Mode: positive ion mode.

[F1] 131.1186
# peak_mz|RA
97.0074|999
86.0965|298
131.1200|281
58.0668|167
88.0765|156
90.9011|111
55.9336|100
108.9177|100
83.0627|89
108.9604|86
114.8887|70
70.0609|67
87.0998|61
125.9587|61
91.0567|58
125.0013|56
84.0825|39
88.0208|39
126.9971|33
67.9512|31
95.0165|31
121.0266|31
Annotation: Losses from the precursor: CH3NO to 86.0965. Small ions: 86.0965 C5H12N+. Possible markers: 86.0965 (leucine or isoleucine immonium). Elutes at 6.2 min.

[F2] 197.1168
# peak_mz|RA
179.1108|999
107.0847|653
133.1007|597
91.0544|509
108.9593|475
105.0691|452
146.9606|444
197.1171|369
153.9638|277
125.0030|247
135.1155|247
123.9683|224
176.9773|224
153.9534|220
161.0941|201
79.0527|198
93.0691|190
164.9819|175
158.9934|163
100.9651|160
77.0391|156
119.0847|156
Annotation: Ion formula C11H17O3+; adduct and structure open. Some main peaks are unassigned, so the spectrum may be mixed. Elutes at 6.2 min.

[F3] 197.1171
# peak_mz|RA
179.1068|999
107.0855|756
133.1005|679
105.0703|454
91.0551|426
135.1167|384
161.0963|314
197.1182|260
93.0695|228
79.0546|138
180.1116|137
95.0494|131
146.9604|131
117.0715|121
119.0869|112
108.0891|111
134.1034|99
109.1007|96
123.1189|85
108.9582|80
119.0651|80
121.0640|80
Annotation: [M+H]+ of C11H16O3, probably Loliolide, CC1(C)CC(O)CC2(C)OC(=O)C=C12. Class: Benzofurans. Estimated probability 0.81. Elutes at 6.3 min.
Fragment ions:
m/z 79.0546 C6H7+ loss of C5H10O3
m/z 91.0551 C7H7+ loss of C4H10O3
m/z 93.0695 C7H9+ loss of C4H8O3
m/z 95.0494 C6H7O+ loss of C5H10O2
m/z 105.0703 C8H9+ loss of C3H8O3
m/z 107.0855 C8H11+ loss of C3H6O3
m/z 109.1007 C8H13+ loss of C3H4O3
m/z 121.0640 C8H9O+ loss of C3H8O2
m/z 133.1005 C10H13+ loss of CH2O2 + H2O
m/z 135.1167 C10H15+ loss of CH2O3
m/z 161.0963 C11H13O+ loss of 2 H2O
m/z 179.1068 C11H15O2+ loss of H2O
m/z 197.1182 C11H17O3+ (precursor)
Chance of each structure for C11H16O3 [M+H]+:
Loliolide, CC1(C)CC(O)CC2(C)OC(=O)C=C12 0.81
something else 0.19

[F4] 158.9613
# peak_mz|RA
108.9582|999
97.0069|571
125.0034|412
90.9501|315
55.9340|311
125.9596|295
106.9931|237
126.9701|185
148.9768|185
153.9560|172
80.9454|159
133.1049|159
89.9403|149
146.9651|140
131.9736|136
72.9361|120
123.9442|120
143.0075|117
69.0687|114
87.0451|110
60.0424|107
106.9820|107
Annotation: Reads as inorganic or metal-containing ion. Estimated probability 0.80. Elutes at 6.3 min.

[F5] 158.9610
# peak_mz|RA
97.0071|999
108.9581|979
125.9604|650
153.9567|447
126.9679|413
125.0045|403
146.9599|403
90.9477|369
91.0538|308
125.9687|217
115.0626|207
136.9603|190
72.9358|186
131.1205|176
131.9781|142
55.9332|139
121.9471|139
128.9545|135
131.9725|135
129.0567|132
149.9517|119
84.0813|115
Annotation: Reads as inorganic or metal-containing ion. Estimated probability 0.80. Elutes at 6.3 min.

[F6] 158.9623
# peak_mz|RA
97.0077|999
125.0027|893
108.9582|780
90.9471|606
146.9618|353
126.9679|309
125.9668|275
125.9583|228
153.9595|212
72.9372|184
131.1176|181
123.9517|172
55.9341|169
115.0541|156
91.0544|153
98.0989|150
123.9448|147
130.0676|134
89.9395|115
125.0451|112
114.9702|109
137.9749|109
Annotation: Reads as inorganic or metal-containing ion. Estimated probability 0.80. Elutes at 6.3 min.

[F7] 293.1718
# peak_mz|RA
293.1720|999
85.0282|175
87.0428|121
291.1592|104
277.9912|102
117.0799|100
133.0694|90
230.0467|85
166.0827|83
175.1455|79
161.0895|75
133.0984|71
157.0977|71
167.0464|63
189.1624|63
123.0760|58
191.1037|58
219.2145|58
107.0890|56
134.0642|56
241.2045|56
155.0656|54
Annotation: Small ions: 85.0282 C4H5O2+. Elutes at 6.3 min.

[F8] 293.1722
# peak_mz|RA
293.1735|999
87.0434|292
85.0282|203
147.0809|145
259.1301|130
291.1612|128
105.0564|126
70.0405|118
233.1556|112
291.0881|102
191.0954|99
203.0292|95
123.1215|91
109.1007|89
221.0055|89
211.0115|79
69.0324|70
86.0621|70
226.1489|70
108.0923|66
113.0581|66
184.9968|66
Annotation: Small ions: 109.1007 C8H13+, 87.0434 C4H7O2+, 85.0282 C4H5O2+. Elutes at 6.4 min.

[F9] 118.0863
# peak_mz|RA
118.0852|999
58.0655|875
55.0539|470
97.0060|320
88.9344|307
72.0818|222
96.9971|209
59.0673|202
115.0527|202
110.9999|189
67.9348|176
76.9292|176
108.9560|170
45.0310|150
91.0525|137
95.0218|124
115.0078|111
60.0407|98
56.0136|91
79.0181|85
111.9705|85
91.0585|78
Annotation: Losses from the precursor: CH2O2 to 72.0818, C2H4O2 to 58.0655. Small ions: 58.0655 C3H8N+, 55.0539 C4H7+. Elutes at 6.4 min.

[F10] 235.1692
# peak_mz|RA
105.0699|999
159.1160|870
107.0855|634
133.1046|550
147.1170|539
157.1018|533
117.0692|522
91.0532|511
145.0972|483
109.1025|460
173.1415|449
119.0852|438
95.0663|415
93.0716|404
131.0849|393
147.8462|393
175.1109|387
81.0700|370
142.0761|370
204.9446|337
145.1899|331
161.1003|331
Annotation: Ion formula C15H23O2+; adduct and structure open. Some main peaks are unassigned, so the spectrum may be mixed. Elutes at 6.4 min.

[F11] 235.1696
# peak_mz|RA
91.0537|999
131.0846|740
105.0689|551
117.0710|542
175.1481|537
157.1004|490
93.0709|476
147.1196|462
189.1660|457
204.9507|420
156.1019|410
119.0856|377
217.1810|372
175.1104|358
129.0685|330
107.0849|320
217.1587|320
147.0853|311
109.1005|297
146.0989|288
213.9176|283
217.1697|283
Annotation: Ion formula C15H23O2+; adduct and structure open. This scan alone may not settle the call. Elutes at 6.4 min.

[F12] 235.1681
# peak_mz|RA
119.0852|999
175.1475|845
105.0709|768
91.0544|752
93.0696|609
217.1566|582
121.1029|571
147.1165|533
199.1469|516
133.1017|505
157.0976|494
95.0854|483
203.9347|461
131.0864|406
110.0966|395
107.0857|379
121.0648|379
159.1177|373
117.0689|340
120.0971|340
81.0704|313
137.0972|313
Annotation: Ion formula C15H23O2+; adduct and structure open. Elutes at 6.4 min.

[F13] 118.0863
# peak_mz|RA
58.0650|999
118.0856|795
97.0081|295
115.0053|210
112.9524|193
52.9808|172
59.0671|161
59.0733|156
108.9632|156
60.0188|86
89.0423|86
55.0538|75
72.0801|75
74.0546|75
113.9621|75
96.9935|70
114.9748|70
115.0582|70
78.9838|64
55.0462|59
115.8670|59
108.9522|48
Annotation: Ion formula C5H12NO2+; adduct and structure open. Elutes at 6.4 min.

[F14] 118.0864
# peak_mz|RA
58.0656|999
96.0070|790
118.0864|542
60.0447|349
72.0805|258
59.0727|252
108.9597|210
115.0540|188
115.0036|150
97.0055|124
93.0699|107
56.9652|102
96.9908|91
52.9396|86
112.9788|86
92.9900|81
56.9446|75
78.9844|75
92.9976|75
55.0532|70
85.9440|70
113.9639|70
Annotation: Ion formula C5H12NO2+; adduct and structure open. This scan alone may not settle the call. Estimated probability 0.96. Elutes at 6.4 min.
Fragment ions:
m/z 55.0532 C4H7+ loss of CH5NO2
m/z 58.0656 C3H8N+ loss of C2H4O2
m/z 60.0447 C2H6NO+ loss of C3H6O
m/z 72.0805 C4H10N+ loss of CH2O2
m/z 118.0864 C5H12NO2+ (precursor)

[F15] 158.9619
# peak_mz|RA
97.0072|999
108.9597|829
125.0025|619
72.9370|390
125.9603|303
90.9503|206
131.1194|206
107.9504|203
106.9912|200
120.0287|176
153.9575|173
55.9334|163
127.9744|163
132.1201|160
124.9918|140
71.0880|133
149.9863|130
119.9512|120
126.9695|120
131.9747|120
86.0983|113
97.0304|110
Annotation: Reads as inorganic or metal-containing ion. Estimated probability 0.80. Elutes at 6.5 min.

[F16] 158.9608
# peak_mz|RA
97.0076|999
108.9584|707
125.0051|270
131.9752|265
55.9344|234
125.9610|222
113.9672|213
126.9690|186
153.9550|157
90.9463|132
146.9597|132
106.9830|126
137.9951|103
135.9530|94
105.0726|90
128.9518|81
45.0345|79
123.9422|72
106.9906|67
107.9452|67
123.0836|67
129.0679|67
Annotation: Reads as inorganic or metal-containing ion. Estimated probability 0.80. Elutes at 6.5 min.

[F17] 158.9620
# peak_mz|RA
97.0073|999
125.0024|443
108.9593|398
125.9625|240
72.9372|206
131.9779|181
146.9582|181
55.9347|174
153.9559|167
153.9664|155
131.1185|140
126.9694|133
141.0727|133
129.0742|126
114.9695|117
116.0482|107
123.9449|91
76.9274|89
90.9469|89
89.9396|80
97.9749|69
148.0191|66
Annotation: Reads as inorganic or metal-containing ion. Estimated probability 0.80. Elutes at 6.5 min.

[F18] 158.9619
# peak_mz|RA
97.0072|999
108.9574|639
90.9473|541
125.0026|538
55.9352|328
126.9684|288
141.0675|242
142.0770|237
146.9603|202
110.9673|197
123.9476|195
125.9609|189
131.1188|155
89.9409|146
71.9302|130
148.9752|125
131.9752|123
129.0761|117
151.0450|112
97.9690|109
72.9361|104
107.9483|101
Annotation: Reads as inorganic or metal-containing ion. Estimated probability 0.80. Elutes at 6.6 min.

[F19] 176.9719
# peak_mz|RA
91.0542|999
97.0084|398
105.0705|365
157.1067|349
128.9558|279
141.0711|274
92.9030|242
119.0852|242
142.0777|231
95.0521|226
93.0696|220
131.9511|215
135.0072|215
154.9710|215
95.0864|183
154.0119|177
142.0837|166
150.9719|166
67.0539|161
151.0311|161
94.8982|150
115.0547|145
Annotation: Losses from the precursor: CH3NO to 131.9511. Elutes at 6.6 min.

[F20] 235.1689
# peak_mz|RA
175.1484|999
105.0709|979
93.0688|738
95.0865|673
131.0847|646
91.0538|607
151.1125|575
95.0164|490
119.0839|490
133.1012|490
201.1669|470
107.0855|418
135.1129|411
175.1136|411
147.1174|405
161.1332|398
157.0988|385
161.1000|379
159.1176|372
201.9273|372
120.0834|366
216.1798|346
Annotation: Losses from the precursor: C2H4O2 to 175.1484. Small ions: 133.1012 C10H13+, 107.0855 C8H11+, 91.0538 C7H7+. Possible markers: 91.0538 (benzyl or tropylium). Elutes at 6.6 min.

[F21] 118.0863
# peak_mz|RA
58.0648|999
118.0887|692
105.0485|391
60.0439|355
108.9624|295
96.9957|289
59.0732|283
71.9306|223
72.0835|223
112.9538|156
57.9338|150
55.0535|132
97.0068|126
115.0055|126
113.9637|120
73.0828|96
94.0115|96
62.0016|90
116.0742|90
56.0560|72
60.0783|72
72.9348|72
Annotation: Losses from the precursor: C2H4O2 to 58.0648. Small ions: 60.0439 C2H6NO+, 58.0648 C3H8N+. Elutes at 6.6 min.

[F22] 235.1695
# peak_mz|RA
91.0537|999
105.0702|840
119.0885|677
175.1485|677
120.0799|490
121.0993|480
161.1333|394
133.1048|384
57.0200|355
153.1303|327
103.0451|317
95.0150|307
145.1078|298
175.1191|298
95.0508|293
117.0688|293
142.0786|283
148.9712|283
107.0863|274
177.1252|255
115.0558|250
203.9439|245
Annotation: Losses from the precursor: C2H4O2 to 175.1485. Small ions: 105.0702 C8H9+, 91.0537 C7H7+. Possible markers: 91.0537 (benzyl or tropylium). Elutes at 6.6 min.

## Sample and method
Species: Dictyotales
Mass spectrometer: UHPLC-ESI-MS qTof
Preparation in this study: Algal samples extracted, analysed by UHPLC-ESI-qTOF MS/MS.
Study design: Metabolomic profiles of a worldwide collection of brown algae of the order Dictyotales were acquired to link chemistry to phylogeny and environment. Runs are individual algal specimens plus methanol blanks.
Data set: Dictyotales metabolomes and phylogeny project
